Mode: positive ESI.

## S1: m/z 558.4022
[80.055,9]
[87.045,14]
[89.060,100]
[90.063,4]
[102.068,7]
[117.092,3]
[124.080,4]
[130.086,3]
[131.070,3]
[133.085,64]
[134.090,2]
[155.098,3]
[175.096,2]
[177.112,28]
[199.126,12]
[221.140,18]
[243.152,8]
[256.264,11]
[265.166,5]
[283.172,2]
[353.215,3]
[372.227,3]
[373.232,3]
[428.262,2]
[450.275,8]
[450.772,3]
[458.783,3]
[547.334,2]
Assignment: Low-mass fragments fit 89.060 C4H9O2+, 87.045 C4H7O2+. No confident formula. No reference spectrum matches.

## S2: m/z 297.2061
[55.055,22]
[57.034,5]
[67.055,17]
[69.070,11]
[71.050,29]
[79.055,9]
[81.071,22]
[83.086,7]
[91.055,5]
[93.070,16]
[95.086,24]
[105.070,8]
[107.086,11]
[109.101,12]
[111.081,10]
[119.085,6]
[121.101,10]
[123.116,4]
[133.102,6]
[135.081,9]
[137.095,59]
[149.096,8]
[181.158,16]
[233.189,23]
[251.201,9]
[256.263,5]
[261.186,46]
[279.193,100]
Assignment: Mass differences fit 2 H2O to 261.186. Ion C17H29O4+, likely [M+H]+ of C17H28O4; structure open.

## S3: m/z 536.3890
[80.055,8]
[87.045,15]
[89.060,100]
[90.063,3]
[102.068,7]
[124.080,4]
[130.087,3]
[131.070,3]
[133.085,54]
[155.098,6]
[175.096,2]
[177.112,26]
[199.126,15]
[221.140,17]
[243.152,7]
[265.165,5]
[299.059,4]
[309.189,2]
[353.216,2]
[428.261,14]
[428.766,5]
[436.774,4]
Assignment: Low-mass fragments fit 89.060 C4H9O2+, 87.045 C4H7O2+. No confident formula. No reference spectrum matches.

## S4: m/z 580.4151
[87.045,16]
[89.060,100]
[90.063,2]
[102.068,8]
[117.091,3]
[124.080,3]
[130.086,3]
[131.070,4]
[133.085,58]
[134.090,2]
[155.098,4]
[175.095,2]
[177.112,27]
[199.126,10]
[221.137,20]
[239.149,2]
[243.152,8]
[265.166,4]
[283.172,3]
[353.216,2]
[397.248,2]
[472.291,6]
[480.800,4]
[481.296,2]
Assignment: Low-mass fragments fit 89.060 C4H9O2+, 87.045 C4H7O2+. No confident formula. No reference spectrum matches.

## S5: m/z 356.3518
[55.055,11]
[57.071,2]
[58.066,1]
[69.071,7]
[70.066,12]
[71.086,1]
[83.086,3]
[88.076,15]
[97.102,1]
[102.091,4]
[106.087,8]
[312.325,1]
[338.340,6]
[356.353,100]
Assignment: Likely n-oleyldiethanolamine, CCCCCCCCC=CCCCCCCCCN(CCO)CCO or a close isomer (C22H45NO2, [M+H]+).
Candidates for C22H45NO2 [M+H]+, with the chance of each: n-oleyldiethanolamine, CCCCCCCCC=CCCCCCCCCN(CCO)CCO (72%); none of these (28%)

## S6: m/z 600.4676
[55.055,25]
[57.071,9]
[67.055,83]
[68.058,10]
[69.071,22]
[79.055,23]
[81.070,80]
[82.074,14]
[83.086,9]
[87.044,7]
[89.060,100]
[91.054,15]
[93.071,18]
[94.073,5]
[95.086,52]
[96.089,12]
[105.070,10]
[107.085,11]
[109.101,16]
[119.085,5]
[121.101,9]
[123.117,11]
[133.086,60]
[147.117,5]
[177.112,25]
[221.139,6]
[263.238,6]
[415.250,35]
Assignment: [M+NH4]+ of C30H62O10; a weak lead is Polidocanol, CCCCCCCCCCCCOCCOCCOCCOCCOCCOCCOCCOCCOCCO or something close to it.

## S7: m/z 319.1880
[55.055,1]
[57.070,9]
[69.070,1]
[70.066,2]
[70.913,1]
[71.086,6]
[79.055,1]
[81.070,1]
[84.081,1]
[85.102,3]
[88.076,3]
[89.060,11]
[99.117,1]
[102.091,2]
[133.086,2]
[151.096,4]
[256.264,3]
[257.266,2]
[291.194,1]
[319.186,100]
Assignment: Low-mass fragments fit 89.060 C4H9O2+, 71.086 C5H11+, 57.070 C4H9+. No confident formula. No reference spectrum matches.

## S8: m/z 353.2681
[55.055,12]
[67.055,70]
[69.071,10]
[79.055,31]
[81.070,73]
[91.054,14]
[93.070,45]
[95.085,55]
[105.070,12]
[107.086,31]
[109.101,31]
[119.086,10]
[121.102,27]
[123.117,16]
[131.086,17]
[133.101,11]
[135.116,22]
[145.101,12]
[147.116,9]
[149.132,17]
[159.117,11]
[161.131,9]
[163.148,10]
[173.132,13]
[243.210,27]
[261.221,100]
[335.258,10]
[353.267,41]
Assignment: Mass differences fit H2O to 335.258. A weak lead: MG 18:3, C21H36O4, [M+H]+.
